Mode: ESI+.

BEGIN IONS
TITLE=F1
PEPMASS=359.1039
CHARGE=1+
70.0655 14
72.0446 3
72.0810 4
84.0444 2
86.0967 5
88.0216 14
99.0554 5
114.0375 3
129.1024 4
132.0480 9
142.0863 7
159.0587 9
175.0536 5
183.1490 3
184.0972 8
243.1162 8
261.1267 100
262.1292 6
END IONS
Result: Likely Phosphopantetheine, CC(C)(COP(=O)(O)O)C(O)C(=O)NCCC(=O)NCCS (C11H23N2O7PS, [M+H]+). Confidence 0.78. Eluted at 0.5 min.
Assigned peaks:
- 70.0655 C4H8N+
- 72.0810 C4H10N+
- 86.0967 C5H12N+
- 88.0216 C3H6NS+
- 99.0554 C4H7N2O+
- 129.1024 C6H13N2O+
- 132.0480 C5H10NOS+ (*CCC(=O)NCCS)
- 142.0863 C7H12NO2+
- 159.0587 C6H11N2OS+
- 175.0536 C6H11N2O2S+ (*C(=O)NCCC(=O)NCCS)
- 184.0972 C9H14NO3+
- 261.1267 C11H21N2O3S+ (*CC(C)(C)C(O)C(=O)NCCC(=O)NCCS)
Chance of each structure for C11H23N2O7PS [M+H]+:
- 0.78 Phosphopantetheine, CC(C)(COP(=O)(O)O)C(O)C(=O)NCCC(=O)NCCS
- 0.22 other

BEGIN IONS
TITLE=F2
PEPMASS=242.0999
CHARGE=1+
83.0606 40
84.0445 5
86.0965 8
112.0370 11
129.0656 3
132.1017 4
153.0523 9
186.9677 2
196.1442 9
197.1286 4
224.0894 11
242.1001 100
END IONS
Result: The ion is C9H17NNaO5+. Eluted at 0.5 min.

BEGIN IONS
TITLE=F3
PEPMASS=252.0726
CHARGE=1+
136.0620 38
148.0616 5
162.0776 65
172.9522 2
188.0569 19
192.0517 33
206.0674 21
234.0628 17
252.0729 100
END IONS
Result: Likely 2-(9H-purin-6-ylamino)butanedioic acid, O=C(O)CC(Nc1ncnc2[nH]cnc12)C(=O)O (C9H9N5O4, [M+H]+). Likely class: Carboxylic acids and derivatives. Confidence 0.71. Eluted at 0.6 min.
Assigned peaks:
- 136.0620 C5H6N5+ protonated adenine
- 148.0616 C6H6N5+
- 162.0776 C7H8N5+ (C2H2O4 lost)
- 188.0569 C8H6N5O+ (CH2O2 + H2O lost)
- 192.0517 C7H6N5O2+ (*C(Nc1ncnc2[nH]cnc12)C(=O)O)
- 206.0674 C8H8N5O2+ (CH2O2 lost)
- 234.0628 C9H8N5O3+ (H2O lost)
- 252.0729 C9H10N5O4+ (precursor)
Chance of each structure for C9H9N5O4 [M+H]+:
- 0.71 2-(9H-purin-6-ylamino)butanedioic acid, O=C(O)CC(Nc1ncnc2[nH]cnc12)C(=O)O
- 0.29 other

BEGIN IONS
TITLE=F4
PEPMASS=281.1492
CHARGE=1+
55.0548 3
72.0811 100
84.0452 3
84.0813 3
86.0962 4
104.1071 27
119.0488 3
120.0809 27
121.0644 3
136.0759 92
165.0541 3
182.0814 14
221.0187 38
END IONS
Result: Likely Val-Tyr, CC(C)C(N)C(=O)NC(Cc1ccc(O)cc1)C(=O)O or a close isomer (C14H20N2O4, [M+H]+). Likely class: Carboxylic acids and derivatives. Confidence 0.84. Eluted at 0.6 min.
Assigned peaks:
- 72.0811 C4H10N+
- 86.0962 C5H12N+
- 104.1071 C5H14NO+
- 120.0809 C8H10N+
- 136.0759 C8H10NO+
- 182.0814 C9H12NO3+ (C5H9NO lost)
Chance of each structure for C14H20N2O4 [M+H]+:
- 0.84 Val-Tyr, CC(C)C(N)C(=O)NC(Cc1ccc(O)cc1)C(=O)O
- 0.16 other

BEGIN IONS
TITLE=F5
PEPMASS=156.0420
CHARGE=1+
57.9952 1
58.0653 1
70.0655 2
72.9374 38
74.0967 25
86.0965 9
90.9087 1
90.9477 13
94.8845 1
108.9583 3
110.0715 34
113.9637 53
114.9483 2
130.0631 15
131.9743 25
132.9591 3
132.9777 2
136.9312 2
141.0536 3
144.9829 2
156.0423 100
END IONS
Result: Reads as inorganic or metal-containing ion. This scan alone may not settle the call. Confidence 0.78. Eluted at 0.6 min.

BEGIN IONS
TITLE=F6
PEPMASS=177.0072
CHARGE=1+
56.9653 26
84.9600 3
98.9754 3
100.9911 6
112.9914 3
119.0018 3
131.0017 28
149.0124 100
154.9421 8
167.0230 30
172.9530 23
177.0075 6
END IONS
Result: Reads as metal adduct ion. Confidence 0.88. Eluted at 0.6 min.

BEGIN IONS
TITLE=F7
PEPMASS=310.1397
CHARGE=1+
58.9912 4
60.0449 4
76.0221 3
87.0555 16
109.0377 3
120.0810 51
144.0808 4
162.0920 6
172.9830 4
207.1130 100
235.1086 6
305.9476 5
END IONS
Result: [M+H]+ of C14H19N3O5; a weak lead is Ser-Phe-Gly, NC(CO)C(=O)NC(Cc1ccccc1)C(=O)NCC(=O)O or something close to it. Likely class: Polypeptides. Confidence 0.53. Eluted at 0.7 min.
Assigned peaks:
- 87.0555 C3H7N2O+
- 120.0810 C8H10N+
- 144.0808 C10H10N+
- 162.0920 C10H12NO+
- 207.1130 C11H15N2O2+
- 235.1086 C12H15N2O3+ (C2H5NO2 lost)
Chance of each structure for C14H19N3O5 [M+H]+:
- 0.49 Ser-Phe-Gly, NC(CO)C(=O)NC(Cc1ccccc1)C(=O)NCC(=O)O
- 0.51 other

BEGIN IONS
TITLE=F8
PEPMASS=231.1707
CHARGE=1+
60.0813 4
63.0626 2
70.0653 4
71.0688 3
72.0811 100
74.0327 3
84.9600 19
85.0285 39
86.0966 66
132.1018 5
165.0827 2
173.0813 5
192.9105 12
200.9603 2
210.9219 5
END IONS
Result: Likely formula C11H22N2O3 ([M+H]+, ion C11H23N2O3+). Likely class: Carboxylic acids and derivatives. Confidence 0.99. Eluted at 0.7 min.
Assigned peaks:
- 72.0811 C4H10N+
- 85.0285 C4H5O2+
- 86.0966 C5H12N+
- 132.1018 C6H14NO2+ (C5H9NO lost)
Chance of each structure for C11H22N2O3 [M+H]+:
- 0.18 Valylleucine, CC(C)CC(NC(=O)C(N)C(C)C)C(=O)O
- 0.08 ValylIsoleucine, CCC(C)C(NC(=O)C(N)C(C)C)C(=O)O
- 0.74 other

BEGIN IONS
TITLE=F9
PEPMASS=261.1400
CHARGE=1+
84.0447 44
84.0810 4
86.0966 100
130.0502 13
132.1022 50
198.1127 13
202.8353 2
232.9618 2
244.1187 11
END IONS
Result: Small ions: 132.1022 C6H14NO2+, 86.0966 C5H12N+, 84.0447 C4H6NO+. Commonly read as 86.0966 (leucine or isoleucine immonium), 84.0447 (glutamate or glutamine fragment), though other structures fit. Eluted at 1.0 min.

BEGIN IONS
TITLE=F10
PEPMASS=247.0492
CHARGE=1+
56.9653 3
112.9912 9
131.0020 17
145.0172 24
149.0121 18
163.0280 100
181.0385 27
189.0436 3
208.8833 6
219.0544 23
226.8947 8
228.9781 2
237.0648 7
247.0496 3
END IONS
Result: Reads as metal adduct ion. Confidence 0.93. Eluted at 1.2 min.

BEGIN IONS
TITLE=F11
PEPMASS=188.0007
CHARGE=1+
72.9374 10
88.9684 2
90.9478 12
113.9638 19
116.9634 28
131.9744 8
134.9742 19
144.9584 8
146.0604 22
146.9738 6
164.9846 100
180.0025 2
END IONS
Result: Reads as inorganic or metal-containing ion. Confidence 0.80. Eluted at 1.2 min.

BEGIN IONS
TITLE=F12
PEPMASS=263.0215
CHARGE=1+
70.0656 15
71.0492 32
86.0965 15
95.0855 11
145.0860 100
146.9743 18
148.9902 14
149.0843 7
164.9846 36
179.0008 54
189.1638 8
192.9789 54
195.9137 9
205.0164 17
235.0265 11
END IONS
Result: Precursor loses CO to 235.0265. Small ions: 95.0855 C7H11+, 71.0492 C4H7O+. Eluted at 1.3 min.

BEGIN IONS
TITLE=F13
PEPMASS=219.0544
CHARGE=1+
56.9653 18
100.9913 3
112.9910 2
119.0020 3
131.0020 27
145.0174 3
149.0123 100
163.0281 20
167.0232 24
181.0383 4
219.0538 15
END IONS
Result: Reads as calcium adduct ion (CaC7H15O5+). Confidence 0.93. Eluted at 1.3 min.

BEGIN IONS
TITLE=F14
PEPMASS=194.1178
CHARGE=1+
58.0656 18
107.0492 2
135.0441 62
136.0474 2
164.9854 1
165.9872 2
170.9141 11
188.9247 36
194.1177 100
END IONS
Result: [M]+ of C11H16NO2; a weak lead is (4-carboxyphenyl)methyl-trimethylazanium, C[N+](C)(C)Cc1ccc(C(=O)O)cc1 or something close to it. Likely class: Benzene and substituted derivatives. Confidence 0.52. Eluted at 1.3 min.
Assigned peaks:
- 58.0656 C3H8N+
- 135.0441 C8H7O2+ (C3H9N lost)
- 194.1177 C11H16NO2+ (precursor)
Chance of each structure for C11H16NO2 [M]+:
- 0.43 (4-carboxyphenyl)methyl-trimethylazanium, C[N+](C)(C)Cc1ccc(C(=O)O)cc1
- 0.03 (3-carboxyphenyl)methyl-trimethylazanium, C[N+](C)(C)Cc1cccc(C(=O)O)c1
- 0.54 other

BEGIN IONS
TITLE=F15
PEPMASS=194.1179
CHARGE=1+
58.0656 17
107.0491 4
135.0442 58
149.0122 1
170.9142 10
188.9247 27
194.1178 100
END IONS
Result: [M]+ of C11H16NO2; a weak lead is (4-carboxyphenyl)methyl-trimethylazanium, C[N+](C)(C)Cc1ccc(C(=O)O)cc1 or something close to it. Likely class: Benzene and substituted derivatives. Confidence 0.52. Eluted at 1.8 min.
Assigned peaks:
- 58.0656 C3H8N+
- 107.0491 C7H7O+ (C4H9NO lost)
- 135.0442 C8H7O2+ (C3H9N lost)
- 194.1178 C11H16NO2+ (precursor)
Chance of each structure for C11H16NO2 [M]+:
- 0.43 (4-carboxyphenyl)methyl-trimethylazanium, C[N+](C)(C)Cc1ccc(C(=O)O)cc1
- 0.03 (3-carboxyphenyl)methyl-trimethylazanium, C[N+](C)(C)Cc1cccc(C(=O)O)c1
- 0.54 other

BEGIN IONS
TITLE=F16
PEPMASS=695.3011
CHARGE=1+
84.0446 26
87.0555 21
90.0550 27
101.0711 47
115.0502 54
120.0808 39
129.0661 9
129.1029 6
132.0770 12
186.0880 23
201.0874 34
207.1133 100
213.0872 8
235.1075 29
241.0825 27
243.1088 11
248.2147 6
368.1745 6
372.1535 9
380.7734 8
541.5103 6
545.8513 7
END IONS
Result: Small ions: 129.1029 C6H13N2O+, 129.0661 C5H9N2O2+, 120.0808 C8H10N+, 115.0502 C4H7N2O2+, 101.0711 C4H9N2O+, 90.0550 C3H8NO2+, 87.0555 C3H7N2O+, 84.0446 C4H6NO+. Commonly read as 120.0808 (phenylalanine immonium), 84.0446 (glutamate or glutamine fragment), though other structures fit. Eluted at 2.0 min.

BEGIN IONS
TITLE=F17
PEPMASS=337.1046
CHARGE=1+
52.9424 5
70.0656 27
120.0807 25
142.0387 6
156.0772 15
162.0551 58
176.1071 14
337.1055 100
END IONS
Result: Small ions: 156.0772 C6H10N3O2+, 120.0807 C8H10N+, 70.0656 C4H8N+. Commonly read as 120.0807 (phenylalanine immonium), 70.0656 (proline immonium), though other structures fit. Eluted at 2.1 min.

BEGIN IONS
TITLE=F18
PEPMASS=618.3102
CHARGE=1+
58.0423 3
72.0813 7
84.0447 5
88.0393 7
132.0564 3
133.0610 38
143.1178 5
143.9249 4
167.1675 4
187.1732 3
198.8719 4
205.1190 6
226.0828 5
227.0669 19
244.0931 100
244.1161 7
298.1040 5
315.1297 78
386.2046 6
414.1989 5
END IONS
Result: Likely formula C25H43N7O11 ([M+H]+, ion C25H44N7O11+). Likely class: Carboxylic acids and derivatives. Confidence 0.89. Eluted at 2.1 min.
Assigned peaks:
- 72.0813 C4H10N+
- 84.0447 C4H6NO+
- 88.0393 C3H6NO2+
- 133.0610 C4H9N2O3+
- 143.1178 C7H15N2O+
- 244.0931 C9H14N3O5+
- 244.1161 C7H14N7O3+
- 298.1040 C12H16N3O6+
- 386.2046 C16H28N5O6+
- 414.1989 C17H28N5O7+
Chance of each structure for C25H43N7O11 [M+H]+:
- 0.15 CC(NC(=O)C(CCC(N)=O)NC(=O)C(N)CC(=O)O)C(=O)NC(C(=O)NC(CO)C(=O)NC(C(=O)O)C(C)C)C(C)C (in silico)
- 0.85 other

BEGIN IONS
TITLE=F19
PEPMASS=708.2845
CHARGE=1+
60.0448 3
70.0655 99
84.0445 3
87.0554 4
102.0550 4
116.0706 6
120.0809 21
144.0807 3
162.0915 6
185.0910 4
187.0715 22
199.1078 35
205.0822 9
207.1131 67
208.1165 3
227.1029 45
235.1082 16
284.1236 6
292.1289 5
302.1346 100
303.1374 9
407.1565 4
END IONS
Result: Small ions: 120.0809 C8H10N+, 116.0706 C5H10NO2+, 70.0655 C4H8N+. Commonly read as 120.0809 (phenylalanine immonium), 70.0655 (proline immonium), though other structures fit. Eluted at 2.2 min.

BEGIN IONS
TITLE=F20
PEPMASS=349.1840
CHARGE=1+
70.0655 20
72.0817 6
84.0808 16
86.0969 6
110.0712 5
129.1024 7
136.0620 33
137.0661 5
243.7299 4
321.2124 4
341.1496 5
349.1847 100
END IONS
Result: Small ions: 136.0620 C5H6N5+, 129.1024 C6H13N2O+, 110.0712 C5H8N3+, 86.0969 C5H12N+, 84.0808 C5H10N+, 70.0655 C4H8N+. Commonly read as 136.0620 (protonated adenine), 86.0969 (leucine or isoleucine immonium), 84.0808 (lysine or pipecolate immonium), though other structures fit. Eluted at 2.2 min.

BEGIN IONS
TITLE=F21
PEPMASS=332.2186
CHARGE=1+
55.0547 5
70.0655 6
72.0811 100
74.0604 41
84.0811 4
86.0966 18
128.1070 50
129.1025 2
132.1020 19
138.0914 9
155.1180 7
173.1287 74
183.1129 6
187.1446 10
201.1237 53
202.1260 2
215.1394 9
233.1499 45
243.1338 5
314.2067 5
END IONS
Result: Likely formula C15H29N3O5 ([M+H]+, ion C15H30N3O5+). Likely class: Polypeptides. Confidence 0.99. Eluted at 2.3 min.
Assigned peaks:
- 55.0547 C4H7+
- 70.0655 C4H8N+
- 72.0811 C4H10N+
- 74.0604 C3H8NO+
- 84.0811 C5H10N+
- 86.0966 C5H12N+
- 128.1070 C7H14NO+
- 132.1020 C6H14NO2+
- 138.0914 C8H12NO+
- 155.1180 C8H15N2O+
- 173.1287 C8H17N2O2+
- 183.1129 C9H15N2O2+
- 187.1446 C9H19N2O2+
- 201.1237 C9H17N2O3+
- 215.1394 C10H19N2O3+
- 233.1499 C10H21N2O4+ (C5H9NO lost)
- 243.1338 C11H19N2O4+ (C4H11NO lost)
Chance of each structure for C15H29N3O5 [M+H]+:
- 0.16 Val-Thr-Leu, CC(C)CC(NC(=O)C(NC(=O)C(N)C(C)C)C(C)O)C(=O)O
- 0.06 Val-Thr-Ile, CCC(C)C(NC(=O)C(NC(=O)C(N)C(C)C)C(C)O)C(=O)O
- 0.78 other

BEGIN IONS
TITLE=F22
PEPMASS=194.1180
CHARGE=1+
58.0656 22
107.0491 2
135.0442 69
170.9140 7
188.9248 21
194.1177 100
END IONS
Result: [M]+ of C11H16NO2; a weak lead is (4-carboxyphenyl)methyl-trimethylazanium, C[N+](C)(C)Cc1ccc(C(=O)O)cc1 or something close to it. Likely class: Benzene and substituted derivatives. Confidence 0.52. Eluted at 2.4 min.
Assigned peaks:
- 58.0656 C3H8N+
- 135.0442 C8H7O2+ (C3H9N lost)
- 194.1177 C11H16NO2+ (precursor)
Chance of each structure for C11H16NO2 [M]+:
- 0.43 (4-carboxyphenyl)methyl-trimethylazanium, C[N+](C)(C)Cc1ccc(C(=O)O)cc1
- 0.03 (3-carboxyphenyl)methyl-trimethylazanium, C[N+](C)(C)Cc1cccc(C(=O)O)c1
- 0.54 other

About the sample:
Species: Mus musculus
Mass spectrometer: Q Exactive
Study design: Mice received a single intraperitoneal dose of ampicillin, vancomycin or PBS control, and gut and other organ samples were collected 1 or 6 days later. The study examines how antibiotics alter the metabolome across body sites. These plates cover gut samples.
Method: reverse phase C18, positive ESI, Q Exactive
Extract: methanol-water (1:1)
Title: ABX 3D Mouse Plates 1-16
Keywords: 3DMouse
